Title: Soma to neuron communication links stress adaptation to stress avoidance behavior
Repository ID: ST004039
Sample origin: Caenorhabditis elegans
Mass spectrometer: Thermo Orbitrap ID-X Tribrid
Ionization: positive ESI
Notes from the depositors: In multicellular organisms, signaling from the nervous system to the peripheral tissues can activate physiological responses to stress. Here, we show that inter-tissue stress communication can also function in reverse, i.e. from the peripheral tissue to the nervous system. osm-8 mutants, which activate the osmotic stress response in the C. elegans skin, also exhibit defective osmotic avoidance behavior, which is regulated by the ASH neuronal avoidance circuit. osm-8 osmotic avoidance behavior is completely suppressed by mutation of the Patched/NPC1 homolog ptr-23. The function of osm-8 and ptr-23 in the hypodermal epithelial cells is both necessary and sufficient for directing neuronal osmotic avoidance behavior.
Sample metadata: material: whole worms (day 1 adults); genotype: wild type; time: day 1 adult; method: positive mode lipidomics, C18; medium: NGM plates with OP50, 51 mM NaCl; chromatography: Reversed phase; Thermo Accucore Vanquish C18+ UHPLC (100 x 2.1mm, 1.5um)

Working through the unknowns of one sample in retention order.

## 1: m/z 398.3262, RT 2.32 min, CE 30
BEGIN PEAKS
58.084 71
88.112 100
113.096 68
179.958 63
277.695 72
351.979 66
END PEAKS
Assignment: Ion formula probably C23H44NO4+. A better scan would help confirm this. Some main peaks are unassigned, so the spectrum may be mixed. The spectrum may be mixed.

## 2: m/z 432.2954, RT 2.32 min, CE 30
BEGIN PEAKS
88.112 89 (C5H14N+)
89.997 30
119.086 100 (C9H11+)
135.081 68 (C9H11O+)
181.076 30
367.890 33
END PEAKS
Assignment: Ion formula probably C22H42NO7+. A better scan would help confirm this. (p = 0.71) The spectrum may be mixed.

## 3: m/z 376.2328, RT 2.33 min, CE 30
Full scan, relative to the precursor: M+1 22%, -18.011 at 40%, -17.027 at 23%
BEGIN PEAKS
88.112 83 (C5H14N+)
97.064 100 (C6H9O+)
101.060 46 (C5H9O2+)
113.060 78 (C6H9O2+)
198.890 34
198.915 35
244.042 37
281.973 39
334.726 74
END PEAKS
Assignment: Ion formula probably C18H34NO7+. (p = 0.51)

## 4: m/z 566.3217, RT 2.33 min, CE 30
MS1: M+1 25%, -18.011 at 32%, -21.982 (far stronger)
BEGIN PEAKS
86.096 14 (C5H12N+)
104.107 76 (C5H14NO+)
119.020 7
122.919 6
146.982 14 (C2H5NaO4P+)
163.863 7
184.073 63
260.841 7
507.247 100 (C25H41NaO7P+ (loss of C3H9N))
562.254 7
566.326 13 (C28H50NNaO7P+ precursor)
END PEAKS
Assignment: Tentatively the lipid LPC 20:4 (C28H50NO7P, [M+Na]+). (p = 0.55)

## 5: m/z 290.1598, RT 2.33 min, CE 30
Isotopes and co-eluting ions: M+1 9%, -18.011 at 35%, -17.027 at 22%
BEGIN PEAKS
60.044 41
71.966 23
101.059 21 (C5H9O2+)
110.007 17
126.161 18
127.075 31 (C7H11O2+)
127.832 19
154.062 18 (C8H10O3+•)
169.086 100 (C9H13O3+)
211.988 17
227.129 42
252.097 20
271.281 39
END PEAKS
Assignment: Composition C13H24NO6+; not identified further. A better scan would help confirm this. (p = 0.95)

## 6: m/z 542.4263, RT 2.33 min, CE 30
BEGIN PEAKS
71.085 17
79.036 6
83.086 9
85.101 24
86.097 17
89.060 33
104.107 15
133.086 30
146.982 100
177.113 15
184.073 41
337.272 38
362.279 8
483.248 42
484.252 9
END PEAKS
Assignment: Small ions: 104.107 C5H14NO+, 89.060 C4H9O2+, 86.097 C5H12N+, 85.101 C6H13+, 83.086 C6H11+, 71.085 C5H11+. No formula scored well. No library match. The spectrum may be mixed.

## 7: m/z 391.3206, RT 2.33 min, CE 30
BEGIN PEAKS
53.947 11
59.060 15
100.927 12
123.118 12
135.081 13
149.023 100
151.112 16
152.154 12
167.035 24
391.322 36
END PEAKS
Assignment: Composition C25H43O3+; not identified further. A better scan would help confirm this. The spectrum may be mixed.

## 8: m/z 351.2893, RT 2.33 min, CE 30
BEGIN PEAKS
83.049 77 (C5H7O+)
137.133 100 (C10H17+)
165.128 44 (C11H17O+)
183.139 60
334.310 63
END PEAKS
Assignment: Ion formula probably C22H39O3+. (p = 0.70) The spectrum may be mixed.
Chance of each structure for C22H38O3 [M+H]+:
  3,4-Dimethyl-5-pentyl-2-furanundecanoic acid, CCCCCc1oc(CCCCCCCCCCC(=O)O)c(C)c1C 0.15
  not listed 0.85

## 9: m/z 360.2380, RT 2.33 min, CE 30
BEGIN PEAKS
88.112 100 (C5H14N+)
99.044 84 (C5H7O2+)
113.060 89 (C6H9O2+)
297.236 66
END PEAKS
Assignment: Ion formula probably C18H34NO6+. (p = 0.70) The spectrum may be mixed.

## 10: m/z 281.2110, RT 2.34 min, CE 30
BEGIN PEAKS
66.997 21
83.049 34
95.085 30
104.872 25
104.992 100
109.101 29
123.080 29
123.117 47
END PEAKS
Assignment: Small ions: 123.117 C9H15+, 109.101 C8H13+, 95.085 C7H11+, 83.049 C5H7O+. No formula scored well. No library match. The spectrum may be mixed.

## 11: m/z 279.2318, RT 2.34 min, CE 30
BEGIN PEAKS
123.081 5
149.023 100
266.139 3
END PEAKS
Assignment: Ion formula probably C18H31O2+. Some main peaks are unassigned, so the spectrum may be mixed. The spectrum may be mixed.

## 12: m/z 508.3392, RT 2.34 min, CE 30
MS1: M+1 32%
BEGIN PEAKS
88.112 3
97.065 4
144.025 3
184.073 100 (C5H15NO4P+)
251.802 3
288.729 3
352.940 4
END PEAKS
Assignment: Tentatively the lipid LPC 17:1 (C25H50NO7P, [M+H]+). (p = 0.63)

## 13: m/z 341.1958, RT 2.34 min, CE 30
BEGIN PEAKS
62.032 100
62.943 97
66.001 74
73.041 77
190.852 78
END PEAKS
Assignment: Ion formula probably C18H29O6+. A better scan would help confirm this. Some main peaks are unassigned, so the spectrum may be mixed. The spectrum may be mixed.

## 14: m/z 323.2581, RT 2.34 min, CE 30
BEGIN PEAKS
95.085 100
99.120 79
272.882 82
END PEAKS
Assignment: Composition C20H35O3+; not identified further. A better scan would help confirm this. The spectrum may be mixed.

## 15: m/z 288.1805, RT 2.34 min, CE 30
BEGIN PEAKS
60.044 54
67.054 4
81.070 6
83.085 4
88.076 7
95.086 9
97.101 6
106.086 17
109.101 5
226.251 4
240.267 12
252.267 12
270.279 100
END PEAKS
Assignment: Ion formula probably C14H26NO5+. A better scan would help confirm this. Some main peaks are unassigned, so the spectrum may be mixed. The spectrum may be mixed.

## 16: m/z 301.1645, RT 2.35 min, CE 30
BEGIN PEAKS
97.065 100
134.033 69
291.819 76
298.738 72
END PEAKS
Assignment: Ion formula probably C15H25O6+. Another ion of the same compound would help confirm this. The spectrum may be mixed.

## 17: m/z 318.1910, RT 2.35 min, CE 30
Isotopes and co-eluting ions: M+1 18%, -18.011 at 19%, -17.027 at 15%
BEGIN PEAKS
92.019 27
97.065 82 (C6H9O+)
99.044 100 (C5H7O2+)
101.059 33 (C5H9O2+)
107.086 24 (C8H11+)
111.080 26 (C7H11O+)
113.060 61 (C6H9O2+)
115.075 26 (C6H11O2+)
123.080 37 (C8H11O+)
157.086 44 (C8H13O3+)
226.783 26
293.264 25
END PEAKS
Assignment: Ion formula probably C15H28NO6+. (p = 0.87)

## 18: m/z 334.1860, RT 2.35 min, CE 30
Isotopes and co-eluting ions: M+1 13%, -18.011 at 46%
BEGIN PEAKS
69.070 15 (C5H9+)
81.097 18
97.065 100 (C6H9O+)
99.044 20 (C5H7O2+)
101.060 42 (C5H9O2+)
109.065 20 (C7H9O+)
111.080 17 (C7H11O+)
113.060 57 (C6H9O2+)
115.075 32 (C6H11O2+)
115.970 17
123.081 28 (C8H11O+)
131.070 25 (C6H11O3+)
227.978 16
247.892 18
317.239 16
END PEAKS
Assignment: Ion C15H28NO7+, likely [M+NH4]+ of C15H24O7; structure open. (p = 0.78)

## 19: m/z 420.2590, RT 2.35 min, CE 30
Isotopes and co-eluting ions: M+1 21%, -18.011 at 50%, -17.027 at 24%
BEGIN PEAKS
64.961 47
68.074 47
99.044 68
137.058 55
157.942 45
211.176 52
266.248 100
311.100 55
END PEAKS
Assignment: Ion formula probably C20H38NO8+. Some main peaks are unassigned, so the spectrum may be mixed.

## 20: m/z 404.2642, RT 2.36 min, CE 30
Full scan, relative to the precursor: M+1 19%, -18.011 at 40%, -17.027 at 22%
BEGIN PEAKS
59.060 43
60.081 41 (C3H10N+)
88.112 100 (C5H14N+)
97.065 54 (C6H9O+)
123.081 65 (C8H11O+)
230.177 46
END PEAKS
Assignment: Ion formula probably C20H38NO7+. A better scan would help confirm this. (p = 0.86)

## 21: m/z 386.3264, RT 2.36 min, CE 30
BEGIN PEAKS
85.028 69 (C4H5O2+)
88.112 49 (C5H14N+)
95.041 16
197.081 16
285.190 15
327.253 32 (C19H35O4+ (loss of C3H9N))
331.131 42
386.325 100 (C22H44NO4+ precursor)
END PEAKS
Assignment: Composition C22H44NO4+; not identified further. A better scan would help confirm this. (p = 0.95) The spectrum may be mixed.

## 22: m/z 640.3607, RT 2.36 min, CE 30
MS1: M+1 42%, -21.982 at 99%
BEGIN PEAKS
86.096 4 (C5H12N+)
184.073 100
END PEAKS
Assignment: Ion formula probably C31H56NNaO9P+. Another ion of the same compound would help confirm this. (p = 0.79)

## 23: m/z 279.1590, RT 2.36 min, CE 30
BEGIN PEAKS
57.070 5 (C4H9+)
109.101 5 (C8H13+)
149.023 100 (C8H5O3+)
162.024 4
174.805 4
252.035 4
END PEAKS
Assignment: Ion C16H23O4+, likely [M+H]+ of C16H22O4; structure open. Class: Benzene and substituted derivatives. (p = 0.97) The spectrum may be mixed.
Chance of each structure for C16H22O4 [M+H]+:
  Dibutyl phthalate, CCCCOC(=O)c1ccccc1C(=O)OCCCC 0.30
  Diisobutyl phthalate, CC(C)COC(=O)c1ccccc1C(=O)OCC(C)C 0.06
  not listed 0.64

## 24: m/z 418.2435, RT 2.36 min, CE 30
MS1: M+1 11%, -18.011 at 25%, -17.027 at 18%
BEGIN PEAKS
59.061 56
88.112 100 (C5H14N+)
113.061 52
127.002 53 (C5H3O4+)
END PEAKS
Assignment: Ion formula probably C20H36NO8+. A better scan would help confirm this. (p = 0.71)

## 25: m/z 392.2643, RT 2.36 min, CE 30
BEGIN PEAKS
97.065 51 (C6H9O+)
97.960 31
99.044 35 (C5H7O2+)
109.065 40 (C7H9O+)
113.060 100 (C6H9O2+)
115.076 43
149.023 49 (C8H5O3+)
150.029 32
278.707 35
279.997 34
END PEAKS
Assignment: Ion formula probably C19H38NO7+. Another ion of the same compound would help confirm this. (p = 0.61) The spectrum may be mixed.
